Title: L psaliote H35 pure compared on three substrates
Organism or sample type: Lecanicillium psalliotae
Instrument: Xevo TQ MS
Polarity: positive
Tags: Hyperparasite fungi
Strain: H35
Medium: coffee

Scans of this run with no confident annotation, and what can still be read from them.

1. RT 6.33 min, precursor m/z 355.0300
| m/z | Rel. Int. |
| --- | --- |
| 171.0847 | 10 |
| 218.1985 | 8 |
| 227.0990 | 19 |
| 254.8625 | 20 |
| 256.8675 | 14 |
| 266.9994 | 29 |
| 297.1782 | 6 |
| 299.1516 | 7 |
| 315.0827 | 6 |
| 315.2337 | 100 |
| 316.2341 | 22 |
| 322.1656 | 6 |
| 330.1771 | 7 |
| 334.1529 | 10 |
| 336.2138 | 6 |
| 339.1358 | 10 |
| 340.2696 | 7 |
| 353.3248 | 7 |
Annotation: Likely siloxane background ion. A better scan would help confirm this. (p = 0.85)

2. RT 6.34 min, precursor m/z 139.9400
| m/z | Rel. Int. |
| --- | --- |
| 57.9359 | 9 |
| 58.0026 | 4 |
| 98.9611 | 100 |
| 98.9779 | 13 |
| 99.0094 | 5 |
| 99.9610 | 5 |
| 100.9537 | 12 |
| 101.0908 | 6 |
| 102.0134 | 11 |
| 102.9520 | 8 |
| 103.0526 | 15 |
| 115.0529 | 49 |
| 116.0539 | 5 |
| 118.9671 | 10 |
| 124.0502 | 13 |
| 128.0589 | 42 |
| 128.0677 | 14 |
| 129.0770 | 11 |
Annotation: Likely inorganic or metal-containing ion. A better scan would help confirm this. (p = 0.78)

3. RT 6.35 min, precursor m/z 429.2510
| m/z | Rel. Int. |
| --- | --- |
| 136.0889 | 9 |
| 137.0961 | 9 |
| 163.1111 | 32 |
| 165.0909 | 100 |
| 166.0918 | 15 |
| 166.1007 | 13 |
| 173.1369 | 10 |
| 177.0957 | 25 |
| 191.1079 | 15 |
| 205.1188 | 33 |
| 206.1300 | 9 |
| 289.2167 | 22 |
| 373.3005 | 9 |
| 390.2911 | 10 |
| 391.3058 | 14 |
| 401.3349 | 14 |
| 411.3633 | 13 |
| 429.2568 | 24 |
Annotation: Best ion formula, uncertain: C23H33N4O4+. (p = 0.54).
Peak formulas, by exact mass: 137.0961 = C9H13O+; 165.0909 = C10H13O2+; 191.1079 = C12H15O2+; 205.1188 = C8H17N2O4+; 206.1300 = C11H16N3O+; 289.2167 = C19H29O2+

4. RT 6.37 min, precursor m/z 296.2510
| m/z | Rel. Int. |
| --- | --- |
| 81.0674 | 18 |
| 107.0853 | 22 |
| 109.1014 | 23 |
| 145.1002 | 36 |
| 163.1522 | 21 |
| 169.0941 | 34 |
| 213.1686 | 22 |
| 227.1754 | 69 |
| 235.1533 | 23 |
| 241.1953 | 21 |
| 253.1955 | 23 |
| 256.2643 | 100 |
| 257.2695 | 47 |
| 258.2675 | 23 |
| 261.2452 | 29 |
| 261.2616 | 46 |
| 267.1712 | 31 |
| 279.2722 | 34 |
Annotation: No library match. No confident formula.

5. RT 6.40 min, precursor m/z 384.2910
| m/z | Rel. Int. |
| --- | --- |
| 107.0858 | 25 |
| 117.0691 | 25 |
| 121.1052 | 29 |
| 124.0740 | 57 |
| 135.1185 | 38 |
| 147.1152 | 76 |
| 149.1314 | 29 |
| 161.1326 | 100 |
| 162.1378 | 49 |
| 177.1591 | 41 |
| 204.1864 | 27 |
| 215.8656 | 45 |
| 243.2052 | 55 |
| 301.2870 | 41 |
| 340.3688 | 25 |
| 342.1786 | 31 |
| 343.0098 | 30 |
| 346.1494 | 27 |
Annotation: Best ion formula, uncertain: C25H38NO2+.

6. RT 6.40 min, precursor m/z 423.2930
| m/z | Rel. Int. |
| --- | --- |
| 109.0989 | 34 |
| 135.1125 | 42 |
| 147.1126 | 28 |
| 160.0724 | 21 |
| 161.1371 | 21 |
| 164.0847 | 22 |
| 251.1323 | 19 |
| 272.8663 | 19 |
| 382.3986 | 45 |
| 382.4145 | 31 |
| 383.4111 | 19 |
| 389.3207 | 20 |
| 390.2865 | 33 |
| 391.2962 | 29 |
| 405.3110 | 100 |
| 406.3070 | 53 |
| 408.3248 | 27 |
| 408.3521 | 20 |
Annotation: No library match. No confident formula. Low-mass fragments fit 147.1126 C6H15N2O2+, 135.1125 C5H15N2O2+.

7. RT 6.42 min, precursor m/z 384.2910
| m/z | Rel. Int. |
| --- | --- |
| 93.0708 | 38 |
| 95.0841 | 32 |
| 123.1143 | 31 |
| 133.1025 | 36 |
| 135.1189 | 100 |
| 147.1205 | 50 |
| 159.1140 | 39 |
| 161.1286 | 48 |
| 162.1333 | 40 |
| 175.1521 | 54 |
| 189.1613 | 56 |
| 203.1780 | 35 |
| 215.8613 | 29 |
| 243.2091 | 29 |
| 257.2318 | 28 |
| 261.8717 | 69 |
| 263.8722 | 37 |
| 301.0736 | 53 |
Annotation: Best ion formula, uncertain: C25H38NO2+.

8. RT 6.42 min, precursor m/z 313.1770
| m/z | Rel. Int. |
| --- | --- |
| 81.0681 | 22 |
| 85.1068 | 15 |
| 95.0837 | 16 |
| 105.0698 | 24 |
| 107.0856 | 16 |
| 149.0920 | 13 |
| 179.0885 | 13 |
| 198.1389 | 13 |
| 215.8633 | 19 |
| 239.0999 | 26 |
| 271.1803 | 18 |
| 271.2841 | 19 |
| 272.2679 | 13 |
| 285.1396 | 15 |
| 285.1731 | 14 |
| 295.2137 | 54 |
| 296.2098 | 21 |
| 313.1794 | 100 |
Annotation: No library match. No confident formula. Low-mass fragments fit 149.0920 C5H13N2O3+, 107.0856 C8H11+, 105.0698 C8H9+.

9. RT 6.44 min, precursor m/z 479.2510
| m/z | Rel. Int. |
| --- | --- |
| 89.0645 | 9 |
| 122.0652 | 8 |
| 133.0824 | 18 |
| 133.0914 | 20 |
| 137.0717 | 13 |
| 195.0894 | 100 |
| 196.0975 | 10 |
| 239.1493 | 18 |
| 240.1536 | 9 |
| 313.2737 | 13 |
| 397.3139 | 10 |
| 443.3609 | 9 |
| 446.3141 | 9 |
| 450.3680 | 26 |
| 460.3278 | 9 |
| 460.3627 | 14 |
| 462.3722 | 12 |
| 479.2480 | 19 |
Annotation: Best ion formula, uncertain: C23H35N4O7+. The call may need more than this one scan. (p = 0.67).
Chance of each structure for C23H34N4O7 [M+H]+: CCC(C)C(NC(=O)C1CCCN1)C(=O)NC(Cc1ccc(O)cc1)C(=O)NC(CO)C(=O)O (in silico), p=0.08; CC(C)CC(NC(=O)C1CCCN1)C(=O)NC(Cc1ccc(O)cc1)C(=O)NC(CO)C(=O)O (in silico), p=0.06; not listed, p=0.86
Peak formulas, by exact mass: 137.0717 = C7H9N2O+; 195.0894 = C10H13NO3+•; 196.0975 = C10H14NO3+; 239.1493 = C10H23O6+; 479.2480 = precursor

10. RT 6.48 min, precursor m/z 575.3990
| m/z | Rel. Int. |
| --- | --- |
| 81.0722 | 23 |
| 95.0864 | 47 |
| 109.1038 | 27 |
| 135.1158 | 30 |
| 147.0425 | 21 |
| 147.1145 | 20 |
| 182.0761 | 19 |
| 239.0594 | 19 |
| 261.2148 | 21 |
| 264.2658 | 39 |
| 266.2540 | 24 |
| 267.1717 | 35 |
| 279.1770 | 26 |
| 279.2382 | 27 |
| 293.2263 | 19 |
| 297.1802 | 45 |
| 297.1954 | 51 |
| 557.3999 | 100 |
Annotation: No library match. No confident formula. Low-mass fragments fit 95.0864 C7H11+.

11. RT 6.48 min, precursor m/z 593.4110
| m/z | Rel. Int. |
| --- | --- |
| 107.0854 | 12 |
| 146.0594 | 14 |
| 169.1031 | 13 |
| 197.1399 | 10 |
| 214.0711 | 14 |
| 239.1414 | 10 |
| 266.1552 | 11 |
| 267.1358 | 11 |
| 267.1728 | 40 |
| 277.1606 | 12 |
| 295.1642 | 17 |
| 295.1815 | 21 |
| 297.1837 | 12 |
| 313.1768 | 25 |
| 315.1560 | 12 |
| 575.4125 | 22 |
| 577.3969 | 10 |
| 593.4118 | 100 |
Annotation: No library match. No confident formula. Low-mass fragments fit 107.0854 C8H11+.

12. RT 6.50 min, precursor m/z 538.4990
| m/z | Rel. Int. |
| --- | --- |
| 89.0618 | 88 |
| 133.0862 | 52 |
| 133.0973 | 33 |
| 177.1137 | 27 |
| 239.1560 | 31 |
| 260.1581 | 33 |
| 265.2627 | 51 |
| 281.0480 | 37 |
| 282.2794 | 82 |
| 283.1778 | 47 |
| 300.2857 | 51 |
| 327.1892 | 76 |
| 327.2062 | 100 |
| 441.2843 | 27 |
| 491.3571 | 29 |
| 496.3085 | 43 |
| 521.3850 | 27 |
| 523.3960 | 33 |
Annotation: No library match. No confident formula. Low-mass fragments fit 133.0973 C5H13N2O2+, 133.0862 C6H13O3+. Commonly read as 133.0862 (polyethylene glycol unit), though other structures fit.

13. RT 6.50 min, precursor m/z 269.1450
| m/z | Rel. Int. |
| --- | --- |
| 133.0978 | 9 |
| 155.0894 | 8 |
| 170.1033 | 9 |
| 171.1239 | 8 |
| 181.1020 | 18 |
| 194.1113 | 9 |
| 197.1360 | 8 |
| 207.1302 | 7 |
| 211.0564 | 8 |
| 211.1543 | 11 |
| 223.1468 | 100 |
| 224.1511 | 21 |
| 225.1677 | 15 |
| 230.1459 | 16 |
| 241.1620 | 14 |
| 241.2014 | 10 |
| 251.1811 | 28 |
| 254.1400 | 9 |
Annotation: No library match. No confident formula. Low-mass fragments fit 170.1033 C6H12N5O+, 133.0978 C5H13N2O2+.

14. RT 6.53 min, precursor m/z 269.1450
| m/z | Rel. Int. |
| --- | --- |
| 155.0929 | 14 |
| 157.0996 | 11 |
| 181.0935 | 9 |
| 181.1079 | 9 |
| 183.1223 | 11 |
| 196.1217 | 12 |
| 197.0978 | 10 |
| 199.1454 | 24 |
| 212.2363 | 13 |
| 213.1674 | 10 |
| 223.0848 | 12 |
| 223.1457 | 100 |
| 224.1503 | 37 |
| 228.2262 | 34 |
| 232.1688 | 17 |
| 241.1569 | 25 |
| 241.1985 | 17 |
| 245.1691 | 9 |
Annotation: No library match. No confident formula. Low-mass fragments fit 155.0929 C6H11N4O+.

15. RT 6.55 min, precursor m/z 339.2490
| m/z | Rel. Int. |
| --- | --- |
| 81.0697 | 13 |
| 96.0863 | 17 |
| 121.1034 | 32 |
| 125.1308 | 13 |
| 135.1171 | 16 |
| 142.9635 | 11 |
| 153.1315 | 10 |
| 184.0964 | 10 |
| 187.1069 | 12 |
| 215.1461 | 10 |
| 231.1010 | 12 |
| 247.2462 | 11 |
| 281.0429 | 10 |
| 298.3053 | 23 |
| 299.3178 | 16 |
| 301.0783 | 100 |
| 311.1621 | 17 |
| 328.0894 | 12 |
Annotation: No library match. No confident formula. Low-mass fragments fit 135.1171 C10H15+, 81.0697 C6H9+.

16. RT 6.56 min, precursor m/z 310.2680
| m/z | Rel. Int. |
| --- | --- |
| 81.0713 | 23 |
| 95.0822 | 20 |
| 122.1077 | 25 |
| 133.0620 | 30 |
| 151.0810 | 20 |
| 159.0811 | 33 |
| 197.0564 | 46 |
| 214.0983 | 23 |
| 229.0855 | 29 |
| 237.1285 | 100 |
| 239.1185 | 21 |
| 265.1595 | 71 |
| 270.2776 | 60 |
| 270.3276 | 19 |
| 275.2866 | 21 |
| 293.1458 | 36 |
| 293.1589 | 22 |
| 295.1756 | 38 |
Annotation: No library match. No confident formula.

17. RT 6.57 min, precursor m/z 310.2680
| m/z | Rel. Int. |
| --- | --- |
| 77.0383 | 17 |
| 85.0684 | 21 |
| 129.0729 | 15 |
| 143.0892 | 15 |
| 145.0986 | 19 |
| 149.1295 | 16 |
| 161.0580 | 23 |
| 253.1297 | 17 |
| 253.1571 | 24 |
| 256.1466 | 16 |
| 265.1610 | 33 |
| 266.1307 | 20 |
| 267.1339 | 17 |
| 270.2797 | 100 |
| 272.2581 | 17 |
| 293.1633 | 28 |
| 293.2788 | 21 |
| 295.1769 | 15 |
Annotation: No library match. No confident formula. Low-mass fragments fit 77.0383 C6H5+.

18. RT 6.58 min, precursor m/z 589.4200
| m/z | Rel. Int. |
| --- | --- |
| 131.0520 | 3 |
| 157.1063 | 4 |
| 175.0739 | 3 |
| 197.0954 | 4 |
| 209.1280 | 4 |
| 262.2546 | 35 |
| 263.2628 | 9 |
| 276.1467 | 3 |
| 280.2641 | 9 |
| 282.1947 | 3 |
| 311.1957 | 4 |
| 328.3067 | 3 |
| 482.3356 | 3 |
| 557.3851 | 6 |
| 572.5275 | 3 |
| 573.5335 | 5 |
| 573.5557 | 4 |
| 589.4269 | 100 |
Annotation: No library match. No confident formula.

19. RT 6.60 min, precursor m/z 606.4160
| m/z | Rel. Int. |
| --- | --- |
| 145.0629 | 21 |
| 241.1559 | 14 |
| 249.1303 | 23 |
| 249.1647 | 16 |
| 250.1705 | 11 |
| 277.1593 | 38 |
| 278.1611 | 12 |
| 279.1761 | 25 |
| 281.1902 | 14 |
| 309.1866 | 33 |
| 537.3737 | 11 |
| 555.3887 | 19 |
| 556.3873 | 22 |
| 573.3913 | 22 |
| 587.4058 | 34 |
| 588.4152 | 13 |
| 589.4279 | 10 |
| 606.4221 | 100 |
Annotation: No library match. No confident formula.

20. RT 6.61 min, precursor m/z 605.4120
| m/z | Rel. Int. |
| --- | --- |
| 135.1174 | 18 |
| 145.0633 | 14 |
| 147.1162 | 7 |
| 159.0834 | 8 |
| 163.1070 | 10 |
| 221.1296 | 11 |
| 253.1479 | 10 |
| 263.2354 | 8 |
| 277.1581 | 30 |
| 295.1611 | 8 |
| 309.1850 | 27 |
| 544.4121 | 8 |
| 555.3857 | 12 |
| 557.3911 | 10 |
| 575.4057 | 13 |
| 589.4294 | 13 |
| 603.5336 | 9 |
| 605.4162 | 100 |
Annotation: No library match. No confident formula. Low-mass fragments fit 135.1174 C10H15+.

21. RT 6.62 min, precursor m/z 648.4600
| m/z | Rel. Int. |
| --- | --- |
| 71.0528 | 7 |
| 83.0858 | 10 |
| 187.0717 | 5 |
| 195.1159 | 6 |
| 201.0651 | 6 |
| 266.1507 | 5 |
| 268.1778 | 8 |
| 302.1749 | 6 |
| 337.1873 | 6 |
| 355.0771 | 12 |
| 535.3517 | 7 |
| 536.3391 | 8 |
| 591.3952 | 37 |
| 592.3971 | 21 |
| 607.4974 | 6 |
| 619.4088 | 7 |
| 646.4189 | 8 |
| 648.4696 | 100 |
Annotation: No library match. No confident formula. Precursor loses C4H8 to 592.3971. Low-mass fragments fit 83.0858 C6H11+.

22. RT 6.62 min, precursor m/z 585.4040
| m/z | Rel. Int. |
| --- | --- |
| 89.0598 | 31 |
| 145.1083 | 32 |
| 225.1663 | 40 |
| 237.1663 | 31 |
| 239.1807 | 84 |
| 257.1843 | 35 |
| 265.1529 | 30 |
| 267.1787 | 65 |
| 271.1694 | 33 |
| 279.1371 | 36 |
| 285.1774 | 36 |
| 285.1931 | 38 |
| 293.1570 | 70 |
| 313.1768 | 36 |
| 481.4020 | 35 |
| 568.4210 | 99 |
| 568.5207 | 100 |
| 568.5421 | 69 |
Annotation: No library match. No confident formula. Low-mass fragments fit 145.1083 C5H13N4O+, 89.0598 C4H9O2+. Commonly read as 89.0598 (polyethylene glycol unit), though other structures fit.

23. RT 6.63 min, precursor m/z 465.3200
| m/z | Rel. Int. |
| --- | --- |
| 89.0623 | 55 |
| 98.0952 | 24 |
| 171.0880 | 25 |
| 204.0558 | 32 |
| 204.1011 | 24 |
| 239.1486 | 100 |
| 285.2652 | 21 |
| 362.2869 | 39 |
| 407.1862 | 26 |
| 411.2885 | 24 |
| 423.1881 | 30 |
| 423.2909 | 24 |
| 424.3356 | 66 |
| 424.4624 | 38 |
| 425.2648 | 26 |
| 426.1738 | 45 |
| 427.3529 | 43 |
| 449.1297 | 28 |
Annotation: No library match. No confident formula. Precursor loses 3 H2O to 411.2885. Low-mass fragments fit 171.0880 C6H11N4O2+.

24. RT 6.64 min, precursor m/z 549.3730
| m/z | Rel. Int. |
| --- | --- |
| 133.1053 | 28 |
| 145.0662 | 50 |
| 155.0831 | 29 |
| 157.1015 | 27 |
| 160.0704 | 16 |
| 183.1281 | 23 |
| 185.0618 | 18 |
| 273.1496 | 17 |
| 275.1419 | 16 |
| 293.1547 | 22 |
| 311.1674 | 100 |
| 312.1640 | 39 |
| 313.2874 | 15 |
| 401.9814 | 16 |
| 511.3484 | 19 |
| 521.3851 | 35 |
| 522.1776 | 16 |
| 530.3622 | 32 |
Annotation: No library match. No confident formula. Low-mass fragments fit 157.1015 C12H13+.

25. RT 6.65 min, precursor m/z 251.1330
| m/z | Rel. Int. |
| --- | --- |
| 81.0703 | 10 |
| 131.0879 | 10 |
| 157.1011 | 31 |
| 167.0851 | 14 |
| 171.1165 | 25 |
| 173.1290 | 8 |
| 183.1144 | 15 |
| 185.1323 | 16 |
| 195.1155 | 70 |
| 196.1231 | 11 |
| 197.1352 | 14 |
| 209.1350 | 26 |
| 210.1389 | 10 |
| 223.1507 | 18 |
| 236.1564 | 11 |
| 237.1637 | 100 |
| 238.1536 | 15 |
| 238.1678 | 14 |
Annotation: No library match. No confident formula. Low-mass fragments fit 81.0703 C6H9+.
